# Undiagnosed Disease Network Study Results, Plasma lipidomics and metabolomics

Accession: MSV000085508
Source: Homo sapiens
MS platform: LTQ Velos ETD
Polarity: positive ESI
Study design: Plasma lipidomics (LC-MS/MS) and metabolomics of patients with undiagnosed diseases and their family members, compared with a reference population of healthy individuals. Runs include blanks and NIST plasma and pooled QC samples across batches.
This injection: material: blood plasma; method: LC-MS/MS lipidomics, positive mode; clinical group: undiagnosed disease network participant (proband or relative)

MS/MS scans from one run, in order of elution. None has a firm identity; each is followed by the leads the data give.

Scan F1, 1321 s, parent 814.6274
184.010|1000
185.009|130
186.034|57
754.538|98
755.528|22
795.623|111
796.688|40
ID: Best ion formula, uncertain: C46H89NO8P+. A better scan would help confirm this.

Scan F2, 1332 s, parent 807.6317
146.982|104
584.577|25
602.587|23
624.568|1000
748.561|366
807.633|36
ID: Tentatively the lipid SM 40:2;O2 (C45H89N2O6P, [M+Na]+).
Annotated peaks: 807.633 C45H89N2NaO6P+ precursor; 748.561 C42H80NNaO6P+ (loss of C3H9N); 146.982 C2H5NaO4P+

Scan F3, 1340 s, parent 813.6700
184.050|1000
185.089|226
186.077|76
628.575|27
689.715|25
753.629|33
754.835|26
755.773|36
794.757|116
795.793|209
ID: Tentatively the lipid SM 42:3;O2 (C47H91N2O6P, [M+H]+). The selected precursor is its M+2 isotope peak.

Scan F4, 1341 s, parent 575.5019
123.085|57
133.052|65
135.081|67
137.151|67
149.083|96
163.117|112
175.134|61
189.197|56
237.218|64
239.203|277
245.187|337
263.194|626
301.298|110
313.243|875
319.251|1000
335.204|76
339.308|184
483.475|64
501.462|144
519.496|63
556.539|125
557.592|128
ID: Best ion formula, uncertain: C37H67O4+. A better scan would help confirm this. Much of the strong signal is not assigned to this ion.

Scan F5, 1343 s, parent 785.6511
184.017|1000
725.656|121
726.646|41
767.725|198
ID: Best ion formula, uncertain: C45H90N2O6P+.

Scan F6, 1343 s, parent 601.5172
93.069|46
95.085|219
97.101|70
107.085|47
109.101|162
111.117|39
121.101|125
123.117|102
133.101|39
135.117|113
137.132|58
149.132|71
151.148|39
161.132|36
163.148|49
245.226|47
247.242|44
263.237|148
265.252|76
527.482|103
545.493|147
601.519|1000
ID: Best ion formula, uncertain: C39H69O4+.
Annotated peaks: 601.519 C39H69O4+ precursor; 545.493 C36H65O3+ (loss of C3H4O); 527.482 C36H63O2+ (loss of C3H6O2); 265.252 C18H33O+; 263.237 C18H31O+; 247.242 C18H31+; 245.226 C18H29+; 163.148 C12H19+; 161.132 C12H17+; 151.148 C11H19+; 149.132 C11H17+; 137.132 C10H17+; 135.117 C10H15+; 133.101 C10H13+; 123.117 C9H15+; 121.101 C9H13+; 111.117 C8H15+; 109.101 C8H13+; 107.085 C8H11+; 97.101 C7H13+; 95.085 C7H11+; 93.069 C7H9+

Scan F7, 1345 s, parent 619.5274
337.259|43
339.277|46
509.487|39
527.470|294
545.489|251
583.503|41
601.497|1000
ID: The ion is C39H71O5+. A better scan would help confirm this. Much of the strong signal is not assigned to this ion.

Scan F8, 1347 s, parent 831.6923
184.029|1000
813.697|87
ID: Likely the lipid SM 42:1;O3 (C47H95N2O7P, [M+H]+). A better scan would help confirm this.
Annotated peaks: 184.029 C8H9O3P+•

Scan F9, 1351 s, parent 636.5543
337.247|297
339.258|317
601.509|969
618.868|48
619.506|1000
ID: The ion is C39H74NO5+. A better scan would help confirm this. Much of the strong signal is not assigned to this ion.

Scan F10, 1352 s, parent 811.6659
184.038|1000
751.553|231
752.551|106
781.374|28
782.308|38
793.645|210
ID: Best ion formula, uncertain: C47H92N2O6P+. A better scan would help confirm this.

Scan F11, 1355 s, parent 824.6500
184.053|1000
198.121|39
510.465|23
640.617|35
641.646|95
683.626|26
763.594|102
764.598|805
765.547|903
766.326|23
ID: Best ion formula, uncertain: C48H91NO7P+. A better scan would help confirm this.

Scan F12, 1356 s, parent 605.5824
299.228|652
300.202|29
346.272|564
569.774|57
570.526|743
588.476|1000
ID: Likely inorganic or metal-containing ion. A better scan would help confirm this.

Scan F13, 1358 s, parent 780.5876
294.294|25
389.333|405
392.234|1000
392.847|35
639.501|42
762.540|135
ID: Likely the lipid PE 40:3 (C45H84NO8P, [M+H-H2O]+).
Annotated peaks: 392.234 C22H35NO3P+

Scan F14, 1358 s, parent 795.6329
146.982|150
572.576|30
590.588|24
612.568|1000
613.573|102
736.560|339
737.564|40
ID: C44H89N2NaO6P+; most likely C44H89N2O6P as [M+Na]+. No structure assigned. Class: Sphingolipids.
Annotated peaks: 736.560 C41H80NNaO6P+ (loss of C3H9N); 146.982 C2H5NaO4P+

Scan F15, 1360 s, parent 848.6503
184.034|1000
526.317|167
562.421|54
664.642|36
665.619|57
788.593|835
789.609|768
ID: The ion is C50H91NO7P+. A better scan would help confirm this.

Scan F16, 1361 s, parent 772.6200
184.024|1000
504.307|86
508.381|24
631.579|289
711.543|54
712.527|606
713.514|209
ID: Best ion formula, uncertain: C44H87NO7P+. A better scan would help confirm this.

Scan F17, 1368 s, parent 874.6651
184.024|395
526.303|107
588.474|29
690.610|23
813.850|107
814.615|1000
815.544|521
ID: The ion is C52H93NO7P+. A better scan would help confirm this.

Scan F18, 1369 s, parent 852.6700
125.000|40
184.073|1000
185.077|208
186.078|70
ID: Best ion formula, uncertain: C50H93NO7P+. The selected precursor is its M+2 isotope peak.

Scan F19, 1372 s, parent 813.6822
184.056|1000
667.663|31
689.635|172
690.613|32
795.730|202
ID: Best ion formula, uncertain: C47H94N2O6P+. A better scan would help confirm this. Much of the strong signal is not assigned to this ion.

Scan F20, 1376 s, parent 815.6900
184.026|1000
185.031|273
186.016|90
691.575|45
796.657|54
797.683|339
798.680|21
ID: Best ion formula, uncertain: C47H94N2O6P+. The selected precursor is its M+2 isotope peak.

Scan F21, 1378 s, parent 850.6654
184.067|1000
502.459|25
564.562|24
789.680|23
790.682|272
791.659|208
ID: Best ion formula, uncertain: C50H93NO7P+. Much of the strong signal is not assigned to this ion.

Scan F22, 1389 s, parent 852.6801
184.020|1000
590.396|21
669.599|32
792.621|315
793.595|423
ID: Best ion formula, uncertain: C50H95NO7P+. A better scan would help confirm this. Much of the strong signal is not assigned to this ion.
